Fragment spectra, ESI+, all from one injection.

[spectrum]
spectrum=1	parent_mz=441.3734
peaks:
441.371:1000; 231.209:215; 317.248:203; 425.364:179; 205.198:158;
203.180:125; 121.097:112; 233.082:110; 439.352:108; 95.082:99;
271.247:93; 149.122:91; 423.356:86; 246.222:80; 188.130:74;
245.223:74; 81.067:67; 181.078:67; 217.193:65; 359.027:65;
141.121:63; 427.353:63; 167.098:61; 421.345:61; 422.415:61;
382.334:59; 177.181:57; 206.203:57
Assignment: Composition C30H49O2+; not identified further. Elutes at 364 s.

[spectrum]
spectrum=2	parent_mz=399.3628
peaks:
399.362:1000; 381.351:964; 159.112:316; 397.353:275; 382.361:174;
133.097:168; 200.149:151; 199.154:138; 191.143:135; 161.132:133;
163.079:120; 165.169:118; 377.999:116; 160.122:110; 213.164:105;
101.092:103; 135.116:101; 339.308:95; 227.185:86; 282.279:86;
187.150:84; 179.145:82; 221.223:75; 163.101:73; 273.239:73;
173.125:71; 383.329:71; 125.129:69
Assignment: Best ion formula, uncertain: C28H47O+. Elutes at 350 s.

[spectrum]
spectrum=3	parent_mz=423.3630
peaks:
423.363:1000 C30H47O+ precursor; 327.268:762 C23H35O+ loss of C7H12; 219.174:234 C15H23O+; 339.269:195 C24H35O+ loss of C6H12; 328.272:182;
217.195:170 C16H25+; 121.098:133; 109.097:99; 205.194:89 C15H25+; 203.179:88 C15H23+;
205.158:82 C14H21O+; 95.081:82; 191.178:80 C14H23+; 147.114:73; 245.224:72 C18H29+;
175.146:66 C13H19+; 201.160:63; 259.205:61 C18H27O+; 161.130:55; 231.209:54 C17H27+;
189.163:52 C14H21+; 271.242:52 C20H31+; 340.271:50; 123.113:49; 137.130:48 C10H17+;
135.114:48; 133.099:47 C10H13+; 245.189:46 C17H25O+
Assignment: C30H47O+; most likely C30H46O as [M+H]+. No structure assigned. Confidence 0.85. Elutes at 360 s.

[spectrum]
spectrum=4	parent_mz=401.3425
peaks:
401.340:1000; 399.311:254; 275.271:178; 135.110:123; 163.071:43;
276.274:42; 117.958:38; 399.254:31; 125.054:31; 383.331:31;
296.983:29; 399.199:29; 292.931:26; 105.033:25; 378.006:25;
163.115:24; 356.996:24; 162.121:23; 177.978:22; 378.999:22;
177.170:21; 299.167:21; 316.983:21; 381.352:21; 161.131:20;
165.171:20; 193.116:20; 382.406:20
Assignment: Best ion formula, uncertain: C27H45O2+. A better scan would help confirm this. Elutes at 363 s.

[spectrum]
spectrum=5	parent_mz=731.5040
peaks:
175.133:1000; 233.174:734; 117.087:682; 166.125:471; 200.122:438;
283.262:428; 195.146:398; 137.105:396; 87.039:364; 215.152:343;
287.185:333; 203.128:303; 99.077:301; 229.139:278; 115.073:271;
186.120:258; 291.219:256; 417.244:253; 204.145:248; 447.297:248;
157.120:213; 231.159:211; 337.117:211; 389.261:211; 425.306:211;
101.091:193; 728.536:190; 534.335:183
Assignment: Best ion formula, uncertain: C41H73NaO7P+. Another ion of the same compound would help confirm this. Elutes at 368 s.

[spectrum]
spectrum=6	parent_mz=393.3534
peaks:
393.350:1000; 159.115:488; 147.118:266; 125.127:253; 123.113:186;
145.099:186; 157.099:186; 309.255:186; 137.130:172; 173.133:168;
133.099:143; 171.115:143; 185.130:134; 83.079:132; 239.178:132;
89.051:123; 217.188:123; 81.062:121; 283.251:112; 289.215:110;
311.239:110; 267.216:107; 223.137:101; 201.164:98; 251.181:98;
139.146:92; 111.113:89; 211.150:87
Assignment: Composition C29H45+; not identified further. A better scan would help confirm this. Elutes at 344 s.

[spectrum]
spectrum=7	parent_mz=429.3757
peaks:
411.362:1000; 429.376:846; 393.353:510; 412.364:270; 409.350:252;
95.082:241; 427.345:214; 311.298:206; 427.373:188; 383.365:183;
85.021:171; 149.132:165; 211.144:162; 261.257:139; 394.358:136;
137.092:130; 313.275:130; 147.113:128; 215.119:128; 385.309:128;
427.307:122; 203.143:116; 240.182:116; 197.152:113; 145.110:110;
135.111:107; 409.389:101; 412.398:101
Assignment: Best ion formula, uncertain: C29H49O2+. Elutes at 358 s.

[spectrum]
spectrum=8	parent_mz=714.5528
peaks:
262.251:1000 C18H32N+; 696.539:875 C40H74NO8+ loss of H2O; 534.484:706 C34H64NO3+; 535.489:532 C38H63O+; 516.477:444 C34H62NO2+;
697.542:429; 517.480:263; 711.547:154; 263.260:127; 504.479:127 C33H62NO2+;
712.532:123; 280.263:111 C18H34NO+; 518.495:101 C34H64NO2+; 272.253:94; 519.494:94 C38H63+;
698.543:89; 505.482:75; 250.252:71 C17H32N+; 536.502:70 C34H66NO3+; 714.560:66;
714.547:61 C40H76NO9+ precursor; 273.265:60; 191.176:56; 245.230:56; 233.223:55;
711.169:55; 280.140:51 C11H22NO7+; 696.423:51
Assignment: Tentatively the lipid HexCer 34:2;O3 (C40H75NO9, [M+H]+). Confidence 0.59. Elutes at 365 s.

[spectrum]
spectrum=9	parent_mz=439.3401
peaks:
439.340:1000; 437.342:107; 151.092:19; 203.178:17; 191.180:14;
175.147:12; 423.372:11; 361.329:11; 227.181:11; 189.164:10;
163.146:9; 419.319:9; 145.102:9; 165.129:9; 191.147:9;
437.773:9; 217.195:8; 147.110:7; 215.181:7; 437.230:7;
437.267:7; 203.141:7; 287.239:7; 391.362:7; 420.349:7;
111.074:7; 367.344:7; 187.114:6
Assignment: Low-mass fragments fit 147.110 C6H15N2O2+. No confident formula. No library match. Elutes at 349 s.

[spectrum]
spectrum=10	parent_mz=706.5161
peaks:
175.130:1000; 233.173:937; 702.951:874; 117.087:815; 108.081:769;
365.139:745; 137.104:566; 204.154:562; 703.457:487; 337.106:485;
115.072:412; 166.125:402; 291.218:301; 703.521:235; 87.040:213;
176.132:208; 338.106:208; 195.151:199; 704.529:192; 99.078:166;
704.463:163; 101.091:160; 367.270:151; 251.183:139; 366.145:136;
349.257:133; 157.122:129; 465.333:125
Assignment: Best ion formula, uncertain: C41H73NO6P+. Another ion of the same compound would help confirm this. Elutes at 355 s.

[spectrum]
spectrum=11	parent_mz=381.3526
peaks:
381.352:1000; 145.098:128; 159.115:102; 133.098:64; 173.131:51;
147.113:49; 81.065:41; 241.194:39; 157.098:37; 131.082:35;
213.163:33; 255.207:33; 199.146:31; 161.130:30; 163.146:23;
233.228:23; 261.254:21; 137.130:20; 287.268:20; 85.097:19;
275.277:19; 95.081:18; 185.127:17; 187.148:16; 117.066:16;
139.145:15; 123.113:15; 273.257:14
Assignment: Best ion formula, uncertain: C28H45+. A better scan would help confirm this. Elutes at 349 s.

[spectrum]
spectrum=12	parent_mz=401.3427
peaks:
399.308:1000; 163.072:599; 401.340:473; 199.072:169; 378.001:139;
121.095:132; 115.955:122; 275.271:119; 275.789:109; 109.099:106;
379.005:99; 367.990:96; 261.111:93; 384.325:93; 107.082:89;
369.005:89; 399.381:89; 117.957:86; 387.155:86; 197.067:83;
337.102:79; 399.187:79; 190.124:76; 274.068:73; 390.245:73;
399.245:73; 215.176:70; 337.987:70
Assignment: Best ion formula, uncertain: C27H45O2+. A better scan would help confirm this. Much of the strong signal is not assigned to this ion. Elutes at 364 s.

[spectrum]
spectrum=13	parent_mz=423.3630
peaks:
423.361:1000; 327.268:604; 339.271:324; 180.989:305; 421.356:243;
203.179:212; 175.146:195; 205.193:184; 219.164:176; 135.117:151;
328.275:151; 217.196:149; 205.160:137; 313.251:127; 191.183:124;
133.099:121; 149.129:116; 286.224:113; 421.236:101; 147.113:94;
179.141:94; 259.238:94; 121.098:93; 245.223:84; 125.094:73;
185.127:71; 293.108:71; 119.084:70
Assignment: Best ion formula, uncertain: C30H47O+. A better scan would help confirm this. Elutes at 361 s.

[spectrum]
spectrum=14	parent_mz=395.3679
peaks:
395.367:1000 C29H47+ precursor; 159.115:110 C12H15+; 145.099:107 C11H13+; 133.099:64 C10H13+; 147.114:48;
81.065:47; 255.210:38 C19H27+; 173.130:36 C13H17+; 241.194:34 C18H25+; 213.162:29 C16H21+;
275.274:28 C20H35+; 199.146:25 C15H19+; 157.098:22; 131.082:20; 85.096:19;
201.163:18 C15H21+; 97.097:18; 161.131:18 C12H17+; 111.113:18; 135.114:17;
95.081:17; 247.241:15 C18H31+; 289.289:15 C21H37+; 137.129:15; 187.144:14;
149.129:14; 227.178:14 C17H23+; 125.130:13
Assignment: Best ion formula, uncertain: C29H47+. Confidence 0.88. Elutes at 360 s.
Candidates, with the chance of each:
  Ikshusterol, CCC(CCC(C)C1CCC2C3C(O)C=C4CC(O)CCC4(C)C3CCC12C)C(C)C as [M+H-2H2O]+ 0.19
  Stigmast-4-ene-3,6-diol, CCC(CCC(C)C1CCC2C3CC(O)C4=CC(O)CCC4(C)C3CCC12C)C(C)C as [M+H-2H2O]+ 0.04
  CCC(CCC(C)C1CCC2C3C=CC4=CC=CCC4(C)C3CCC12C)C(C)C as [M+H]+ 0.04
  something else 0.73

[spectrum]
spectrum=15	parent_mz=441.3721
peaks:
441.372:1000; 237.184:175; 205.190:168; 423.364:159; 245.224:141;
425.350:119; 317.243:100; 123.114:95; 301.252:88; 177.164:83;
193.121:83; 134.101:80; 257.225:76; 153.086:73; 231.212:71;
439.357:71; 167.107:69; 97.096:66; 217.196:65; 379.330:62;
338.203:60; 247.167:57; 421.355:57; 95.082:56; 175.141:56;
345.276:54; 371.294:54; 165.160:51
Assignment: Best ion formula, uncertain: C30H49O2+. Elutes at 363 s.

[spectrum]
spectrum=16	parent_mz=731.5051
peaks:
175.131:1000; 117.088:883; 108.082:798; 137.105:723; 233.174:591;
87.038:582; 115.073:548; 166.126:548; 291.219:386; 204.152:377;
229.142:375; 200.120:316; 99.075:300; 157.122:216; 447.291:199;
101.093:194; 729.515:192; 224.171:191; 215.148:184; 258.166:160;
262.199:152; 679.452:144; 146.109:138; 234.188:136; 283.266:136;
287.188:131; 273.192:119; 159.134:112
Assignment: Best ion formula, uncertain: C41H73NaO7P+. Another ion of the same compound would help confirm this. Much of the strong signal is not assigned to this ion. Elutes at 367 s.

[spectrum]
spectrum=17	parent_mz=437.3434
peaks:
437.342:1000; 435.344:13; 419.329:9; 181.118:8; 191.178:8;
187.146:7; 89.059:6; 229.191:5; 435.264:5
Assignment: Best ion formula, uncertain: C30H45O2+. A better scan would help confirm this. Elutes at 344 s.

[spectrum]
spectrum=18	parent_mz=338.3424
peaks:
338.342:1000 C22H44NO+ precursor; 321.316:150 C22H41O+ loss of NH3; 303.306:66 C22H39+ loss of H2O + NH3; 322.319:53; 83.079:34;
111.113:31; 114.087:28; 149.128:27; 128.103:25; 135.115:23 C10H15+;
97.097:23; 125.093:22; 163.146:20 C12H19+; 212.199:19 C13H26NO+; 121.099:19 C9H13+;
184.165:19; 268.263:18 C17H34NO+ loss of C5H10; 125.128:17; 226.214:17 C14H28NO+; 240.231:16 C15H30NO+ loss of C7H14;
177.164:14 C13H21+; 111.076:14; 304.308:14; 109.098:13; 123.115:13 C9H15+;
282.280:13 C18H36NO+ loss of C4H8; 254.250:12; 81.065:12
Assignment: Tentatively the lipid FA 22:1 amide (C22H43NO, [M+H]+). Confidence 0.57. Elutes at 356 s.

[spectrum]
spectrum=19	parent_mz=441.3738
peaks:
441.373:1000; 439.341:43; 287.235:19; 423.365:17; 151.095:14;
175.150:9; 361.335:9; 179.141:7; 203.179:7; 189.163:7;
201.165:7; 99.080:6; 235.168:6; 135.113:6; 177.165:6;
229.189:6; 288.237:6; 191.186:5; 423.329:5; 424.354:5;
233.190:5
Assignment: Best ion formula, uncertain: C30H49O2+. Elutes at 348 s.

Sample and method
Species: Homo sapiens
Instrument: maXis
Clinical group: healthy
Material: skin
Title: DrugMetabolism
